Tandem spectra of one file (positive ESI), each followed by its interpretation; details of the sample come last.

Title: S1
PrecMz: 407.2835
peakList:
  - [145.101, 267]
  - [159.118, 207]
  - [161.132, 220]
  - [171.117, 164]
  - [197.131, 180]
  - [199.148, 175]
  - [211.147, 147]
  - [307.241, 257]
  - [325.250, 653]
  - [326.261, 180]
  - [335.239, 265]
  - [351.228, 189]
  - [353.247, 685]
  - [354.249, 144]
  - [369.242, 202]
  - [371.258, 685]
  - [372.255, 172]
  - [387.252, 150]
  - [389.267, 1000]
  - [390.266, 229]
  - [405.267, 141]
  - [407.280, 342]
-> Small ions: 171.117 C13H15+, 161.132 C12H17+, 145.101 C11H13+. It comes off at 256 s.

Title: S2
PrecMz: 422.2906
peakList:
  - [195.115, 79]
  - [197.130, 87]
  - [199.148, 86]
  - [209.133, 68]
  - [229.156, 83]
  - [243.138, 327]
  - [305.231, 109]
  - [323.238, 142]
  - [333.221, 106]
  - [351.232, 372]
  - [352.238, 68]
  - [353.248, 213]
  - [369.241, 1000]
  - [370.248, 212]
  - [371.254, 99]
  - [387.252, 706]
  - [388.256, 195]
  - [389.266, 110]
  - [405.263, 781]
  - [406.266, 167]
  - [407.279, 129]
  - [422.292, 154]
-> Precursor loses NH3 to 405.263, H2O + NH3 to 387.252. Likely 3a-7,12-diketo-cholanic-acid, CC(CCC(=O)O)C1CCC2C3C(=O)CC4CC(O)CCC4(C)C3CC(=O)C12C or a close isomer (C24H36O5, [M+NH4]+). Class: Steroids and steroid derivatives. It comes off at 261 s.
Chance of each structure for C24H36O5 [M+NH4]+: 3a-7,12-diketo-cholanic-acid, CC(CCC(=O)O)C1CCC2C3C(=O)CC4CC(O)CCC4(C)C3CC(=O)C12C (38%) | 3alpha-Hydroxy-1,7-dioxo-5beta-cholan-24-oic Acid, CC(CCC(=O)O)C1CCC2C3C(=O)CC4CC(O)CC(=O)C4(C)C3CCC12C (6%) | CC12CCC(O)CC1CC(=O)C1(C)C2CC(=O)C2(C)C(CCCC(=O)O)CCC21 (3%) | not listed (53%)

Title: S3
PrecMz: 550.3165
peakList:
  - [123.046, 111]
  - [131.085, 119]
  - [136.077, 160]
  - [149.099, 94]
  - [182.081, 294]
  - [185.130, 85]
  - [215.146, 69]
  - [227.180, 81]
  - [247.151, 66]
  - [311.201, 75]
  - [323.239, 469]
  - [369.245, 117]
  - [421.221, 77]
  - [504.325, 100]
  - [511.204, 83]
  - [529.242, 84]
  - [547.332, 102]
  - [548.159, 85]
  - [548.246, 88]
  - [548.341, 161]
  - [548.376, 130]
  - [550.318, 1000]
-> Best ion formula, uncertain: C33H44NO6+. It comes off at 268 s.

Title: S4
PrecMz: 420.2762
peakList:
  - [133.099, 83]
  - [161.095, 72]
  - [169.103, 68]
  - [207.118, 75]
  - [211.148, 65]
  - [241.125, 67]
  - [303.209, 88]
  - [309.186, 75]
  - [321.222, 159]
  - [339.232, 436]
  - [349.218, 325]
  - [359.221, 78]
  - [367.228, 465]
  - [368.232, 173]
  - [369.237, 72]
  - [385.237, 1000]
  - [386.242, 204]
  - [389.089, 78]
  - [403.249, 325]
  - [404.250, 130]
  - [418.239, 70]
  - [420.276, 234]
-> Precursor loses NH3 to 403.249. Likely Dehydrocholic acid, CC(CCC(=O)O)C1CCC2C3C(=O)CC4CC(=O)CCC4(C)C3CC(=O)C12C or a close isomer (C24H34O5, [M+NH4]+). Class: Steroids and steroid derivatives. It comes off at 254 s.
Chance of each structure for C24H34O5 [M+NH4]+: Dehydrocholic acid, CC(CCC(=O)O)C1CCC2C3C(=O)CC4CC(=O)CCC4(C)C3CC(=O)C12C (35%) | CC(CCC(=O)O)C1CCC2C3CC(=O)C4CC(=O)CCC4(C)C3CC(=O)C12C (17%) | 3,12,15-Trioxo-5beta-cholan-24-oic Acid, CC(CCC(=O)O)C1CC(=O)C2C3CCC4CC(=O)CCC4(C)C3CC(=O)C12C (8%) | CC12C(=O)CC3C(C(=O)CC4(C)CC(=O)CCC34C)C1CCC2CCCC(=O)O (4%) | not listed (36%)

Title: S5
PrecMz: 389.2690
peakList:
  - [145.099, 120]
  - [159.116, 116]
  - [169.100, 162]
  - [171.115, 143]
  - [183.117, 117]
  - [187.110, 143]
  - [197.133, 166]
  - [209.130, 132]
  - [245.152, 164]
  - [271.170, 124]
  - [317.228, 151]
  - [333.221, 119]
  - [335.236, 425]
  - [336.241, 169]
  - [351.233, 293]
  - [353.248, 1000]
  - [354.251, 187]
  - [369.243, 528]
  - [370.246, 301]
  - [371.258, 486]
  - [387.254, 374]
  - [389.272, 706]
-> Precursor loses H2O to 371.258, 2 H2O to 353.248, 3 H2O to 335.236. Small ions: 159.116 C12H15+. Tentative formulas, best first: C24H37O4+, score 0.94. It comes off at 258 s.

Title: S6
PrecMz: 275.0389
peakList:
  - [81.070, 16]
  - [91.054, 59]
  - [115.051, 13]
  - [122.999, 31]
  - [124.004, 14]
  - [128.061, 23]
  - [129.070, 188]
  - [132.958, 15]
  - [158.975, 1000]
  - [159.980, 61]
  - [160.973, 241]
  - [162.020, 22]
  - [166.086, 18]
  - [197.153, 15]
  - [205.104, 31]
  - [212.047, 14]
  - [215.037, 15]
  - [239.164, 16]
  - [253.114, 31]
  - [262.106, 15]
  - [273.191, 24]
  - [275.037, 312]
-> Best ion formula, uncertain: C16H13Cl2+. It comes off at 256 s.

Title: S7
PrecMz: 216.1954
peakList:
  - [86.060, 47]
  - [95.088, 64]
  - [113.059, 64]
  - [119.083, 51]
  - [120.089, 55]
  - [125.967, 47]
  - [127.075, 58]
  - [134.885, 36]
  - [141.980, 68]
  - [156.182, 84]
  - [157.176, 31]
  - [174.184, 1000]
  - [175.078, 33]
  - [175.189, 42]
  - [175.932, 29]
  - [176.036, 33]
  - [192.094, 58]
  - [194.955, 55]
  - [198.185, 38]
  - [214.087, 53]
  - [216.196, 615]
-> Precursor loses C2H2O to 174.184. C12H26NO2+; most likely C12H25NO2 as [M+H]+. No structure assigned. Class: Carboxylic acids and derivatives. This scan alone may not settle the call. It comes off at 268 s.
Chance of each structure for C12H25NO2 [M+H]+: CCCCCCCCN(CCO)C(C)=O (in silico) (18%) | not listed (82%)

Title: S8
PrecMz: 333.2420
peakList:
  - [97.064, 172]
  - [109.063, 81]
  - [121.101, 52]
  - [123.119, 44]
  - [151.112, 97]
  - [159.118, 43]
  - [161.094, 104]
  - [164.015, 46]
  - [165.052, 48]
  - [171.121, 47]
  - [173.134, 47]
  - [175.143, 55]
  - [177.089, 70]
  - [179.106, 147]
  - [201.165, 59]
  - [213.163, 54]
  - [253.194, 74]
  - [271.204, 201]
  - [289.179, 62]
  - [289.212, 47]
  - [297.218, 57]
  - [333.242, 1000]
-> Composition C21H33O3+; not identified further. It comes off at 265 s.

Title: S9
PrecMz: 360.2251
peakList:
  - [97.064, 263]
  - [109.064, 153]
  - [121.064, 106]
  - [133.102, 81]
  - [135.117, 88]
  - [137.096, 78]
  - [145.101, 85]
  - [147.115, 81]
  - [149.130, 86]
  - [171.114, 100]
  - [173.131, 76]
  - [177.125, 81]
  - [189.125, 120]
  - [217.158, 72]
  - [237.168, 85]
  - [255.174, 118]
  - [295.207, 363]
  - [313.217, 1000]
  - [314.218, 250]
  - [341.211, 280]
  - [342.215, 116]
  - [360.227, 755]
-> Small ions: 145.101 C11H13+, 137.096 C9H13O+, 135.117 C10H15+. It comes off at 255 s.

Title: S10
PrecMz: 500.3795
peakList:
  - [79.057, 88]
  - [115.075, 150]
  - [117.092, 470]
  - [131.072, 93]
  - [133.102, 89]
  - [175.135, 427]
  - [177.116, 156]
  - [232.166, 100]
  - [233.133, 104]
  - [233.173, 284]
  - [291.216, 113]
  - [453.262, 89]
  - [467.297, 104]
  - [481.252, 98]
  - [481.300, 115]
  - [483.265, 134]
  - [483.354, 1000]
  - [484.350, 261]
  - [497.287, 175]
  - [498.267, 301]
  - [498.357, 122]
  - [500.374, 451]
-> Precursor loses NH3 to 483.354. Composition C24H54NO9+; not identified further. This scan alone may not settle the call. It comes off at 263 s.

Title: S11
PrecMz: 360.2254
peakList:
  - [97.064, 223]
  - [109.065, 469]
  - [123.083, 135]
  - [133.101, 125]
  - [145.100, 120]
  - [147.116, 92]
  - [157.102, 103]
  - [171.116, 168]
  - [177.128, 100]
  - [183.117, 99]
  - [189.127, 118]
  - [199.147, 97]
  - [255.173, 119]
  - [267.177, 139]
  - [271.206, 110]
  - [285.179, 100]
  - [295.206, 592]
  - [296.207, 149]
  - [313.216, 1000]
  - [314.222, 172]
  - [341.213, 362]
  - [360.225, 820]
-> Small ions: 145.100 C11H13+, 133.101 C10H13+, 109.065 C7H9O+. It comes off at 254 s.

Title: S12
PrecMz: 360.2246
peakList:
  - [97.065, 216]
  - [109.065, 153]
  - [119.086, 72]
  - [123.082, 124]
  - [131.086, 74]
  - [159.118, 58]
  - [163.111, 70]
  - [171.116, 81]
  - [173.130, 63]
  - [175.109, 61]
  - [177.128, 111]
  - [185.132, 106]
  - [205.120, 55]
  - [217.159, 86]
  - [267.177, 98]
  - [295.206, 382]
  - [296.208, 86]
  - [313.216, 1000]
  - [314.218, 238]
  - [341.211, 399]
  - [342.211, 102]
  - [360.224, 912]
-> Small ions: 131.086 C10H11+, 119.086 C9H11+, 109.065 C7H9O+. It comes off at 254 s.

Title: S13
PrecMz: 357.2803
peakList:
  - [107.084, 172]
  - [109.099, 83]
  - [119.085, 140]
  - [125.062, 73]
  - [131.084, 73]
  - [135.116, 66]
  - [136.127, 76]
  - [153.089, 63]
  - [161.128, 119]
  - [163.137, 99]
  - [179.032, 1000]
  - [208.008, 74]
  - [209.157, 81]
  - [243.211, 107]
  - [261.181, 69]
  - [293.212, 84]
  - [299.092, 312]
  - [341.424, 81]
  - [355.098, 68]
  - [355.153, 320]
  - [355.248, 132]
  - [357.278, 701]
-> Best ion formula, uncertain: C24H37O2+. This scan alone may not settle the call. Much of the strong signal is not assigned to this ion. It comes off at 267 s.

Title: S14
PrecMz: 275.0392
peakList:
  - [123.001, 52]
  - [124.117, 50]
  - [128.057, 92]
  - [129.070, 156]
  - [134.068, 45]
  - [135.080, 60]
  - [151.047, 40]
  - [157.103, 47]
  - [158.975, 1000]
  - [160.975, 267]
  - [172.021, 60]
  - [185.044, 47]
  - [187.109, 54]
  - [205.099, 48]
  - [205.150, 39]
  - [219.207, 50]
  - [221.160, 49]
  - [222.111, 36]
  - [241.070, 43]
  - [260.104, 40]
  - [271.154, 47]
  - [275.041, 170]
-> Best ion formula, uncertain: C16H13Cl2+. This scan alone may not settle the call. It comes off at 254 s.

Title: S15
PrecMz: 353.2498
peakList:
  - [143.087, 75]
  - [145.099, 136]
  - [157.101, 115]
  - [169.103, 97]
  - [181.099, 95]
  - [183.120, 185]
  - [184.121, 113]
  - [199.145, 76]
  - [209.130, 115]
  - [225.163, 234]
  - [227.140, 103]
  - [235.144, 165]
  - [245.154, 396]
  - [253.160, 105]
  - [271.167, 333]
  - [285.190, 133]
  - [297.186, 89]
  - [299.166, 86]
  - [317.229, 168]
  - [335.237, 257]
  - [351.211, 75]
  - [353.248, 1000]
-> Precursor loses 2 H2O to 317.229. It comes off at 258 s.

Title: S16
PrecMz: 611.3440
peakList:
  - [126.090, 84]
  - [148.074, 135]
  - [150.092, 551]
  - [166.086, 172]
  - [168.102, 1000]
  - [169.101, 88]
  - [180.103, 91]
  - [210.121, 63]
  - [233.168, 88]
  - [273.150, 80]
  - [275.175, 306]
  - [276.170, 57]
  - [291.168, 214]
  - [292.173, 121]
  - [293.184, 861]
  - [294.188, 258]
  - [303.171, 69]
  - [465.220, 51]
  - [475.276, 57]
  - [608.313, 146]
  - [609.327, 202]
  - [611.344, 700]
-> C33H47N4O7+; most likely C33H46N4O7 as [M+H]+. No structure assigned. It comes off at 253 s.

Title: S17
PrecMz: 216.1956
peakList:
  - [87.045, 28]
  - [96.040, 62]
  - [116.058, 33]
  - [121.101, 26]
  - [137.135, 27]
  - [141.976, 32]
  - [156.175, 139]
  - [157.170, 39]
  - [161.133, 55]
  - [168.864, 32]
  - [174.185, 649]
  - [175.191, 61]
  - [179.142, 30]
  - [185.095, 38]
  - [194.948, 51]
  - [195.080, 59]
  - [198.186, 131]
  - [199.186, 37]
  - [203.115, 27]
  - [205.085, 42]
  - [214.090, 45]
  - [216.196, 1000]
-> Precursor loses C2H2O to 174.185, C2H4O2 to 156.175. C12H26NO2+; most likely C12H25NO2 as [M+H]+. No structure assigned. This scan alone may not settle the call. It comes off at 267 s.
Chance of each structure for C12H25NO2 [M+H]+: CC(=O)NCCCCCCCCCCO (in silico) (9%) | CCCCCCCCN(CCO)C(C)=O (in silico) (5%) | not listed (86%)

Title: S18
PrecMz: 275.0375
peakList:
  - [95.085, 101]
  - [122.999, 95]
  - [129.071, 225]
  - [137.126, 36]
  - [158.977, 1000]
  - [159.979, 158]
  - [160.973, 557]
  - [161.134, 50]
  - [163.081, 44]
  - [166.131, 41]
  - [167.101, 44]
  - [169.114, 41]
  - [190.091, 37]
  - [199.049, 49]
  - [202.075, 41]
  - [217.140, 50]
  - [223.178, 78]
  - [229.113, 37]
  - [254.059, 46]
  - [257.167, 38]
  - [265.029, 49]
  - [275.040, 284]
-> Best ion formula, uncertain: C16H13Cl2+. This scan alone may not settle the call. It comes off at 255 s.

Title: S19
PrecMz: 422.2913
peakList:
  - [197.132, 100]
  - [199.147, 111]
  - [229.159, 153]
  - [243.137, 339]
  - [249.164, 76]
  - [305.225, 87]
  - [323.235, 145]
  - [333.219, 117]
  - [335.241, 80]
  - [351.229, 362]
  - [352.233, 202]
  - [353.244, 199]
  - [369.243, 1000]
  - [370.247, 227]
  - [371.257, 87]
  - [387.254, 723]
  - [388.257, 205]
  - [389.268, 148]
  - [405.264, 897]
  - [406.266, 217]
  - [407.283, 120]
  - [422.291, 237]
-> Precursor loses NH3 to 405.264, H2O + NH3 to 387.254. Likely 3a-7,12-diketo-cholanic-acid, CC(CCC(=O)O)C1CCC2C3C(=O)CC4CC(O)CCC4(C)C3CC(=O)C12C or a close isomer (C24H36O5, [M+NH4]+). Class: Steroids and steroid derivatives. It comes off at 262 s.
Chance of each structure for C24H36O5 [M+NH4]+: 3a-7,12-diketo-cholanic-acid, CC(CCC(=O)O)C1CCC2C3C(=O)CC4CC(O)CCC4(C)C3CC(=O)C12C (38%) | 3alpha-Hydroxy-1,7-dioxo-5beta-cholan-24-oic Acid, CC(CCC(=O)O)C1CCC2C3C(=O)CC4CC(O)CC(=O)C4(C)C3CCC12C (6%) | CC12CCC(O)CC1CC(=O)C1(C)C2CC(=O)C2(C)C(CCCC(=O)O)CCC21 (3%) | not listed (53%)

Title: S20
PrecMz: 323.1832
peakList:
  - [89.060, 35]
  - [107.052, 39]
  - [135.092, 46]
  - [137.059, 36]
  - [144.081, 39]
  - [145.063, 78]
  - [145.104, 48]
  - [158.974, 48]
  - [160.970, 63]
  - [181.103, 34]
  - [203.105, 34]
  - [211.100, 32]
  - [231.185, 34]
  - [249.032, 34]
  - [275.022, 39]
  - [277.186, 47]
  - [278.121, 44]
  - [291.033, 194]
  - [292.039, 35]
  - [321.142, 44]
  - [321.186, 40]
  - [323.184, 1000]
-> Best ion formula, uncertain: C16H28NaO5+. Another ion of the same compound would help confirm this. It comes off at 257 s.

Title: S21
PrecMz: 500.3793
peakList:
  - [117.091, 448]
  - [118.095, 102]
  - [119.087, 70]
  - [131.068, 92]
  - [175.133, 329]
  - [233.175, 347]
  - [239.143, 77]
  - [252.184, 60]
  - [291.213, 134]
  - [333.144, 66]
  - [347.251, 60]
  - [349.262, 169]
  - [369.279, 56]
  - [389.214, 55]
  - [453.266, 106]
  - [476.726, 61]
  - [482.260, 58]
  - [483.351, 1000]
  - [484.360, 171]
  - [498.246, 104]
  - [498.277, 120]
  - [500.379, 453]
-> Precursor loses NH3 to 483.351. Likely PPG (8), CC(O)COC(C)COC(C)COC(C)COC(C)COC(C)COC(C)COC(C)CO or a close isomer (C24H50O9, [M+NH4]+). Class: Organooxygen compounds. This scan alone may not settle the call. It comes off at 262 s.
Chance of each structure for C24H50O9 [M+NH4]+: PPG (8), CC(O)COC(C)COC(C)COC(C)COC(C)COC(C)COC(C)COC(C)CO (41%) | CC(O)COC(C)COC(C)COC(C)COCC(C)OCC(C)OCC(C)OCC(C)O (7%) | OCCCOCCCOCCCOCCCOCCCOCCCOCCCOCCCO (3%) | not listed (49%)

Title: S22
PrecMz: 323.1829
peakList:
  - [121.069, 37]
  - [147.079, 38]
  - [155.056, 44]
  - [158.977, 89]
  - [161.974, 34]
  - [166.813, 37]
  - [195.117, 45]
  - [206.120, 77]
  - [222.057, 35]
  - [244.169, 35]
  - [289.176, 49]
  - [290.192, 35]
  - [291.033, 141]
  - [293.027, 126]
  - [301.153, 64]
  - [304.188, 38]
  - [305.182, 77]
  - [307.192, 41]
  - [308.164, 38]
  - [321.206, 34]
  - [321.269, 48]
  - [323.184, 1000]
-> Best ion formula, uncertain: C16H28NaO5+. Another ion of the same compound would help confirm this. It comes off at 256 s.

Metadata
Sample origin: Homo sapiens
Mass spectrometer: maXis
Study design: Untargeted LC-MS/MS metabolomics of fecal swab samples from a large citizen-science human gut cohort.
Material: feces
Clinical group: healthy
Extract: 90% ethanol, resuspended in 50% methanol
Dataset: AmericanGut3K dataset
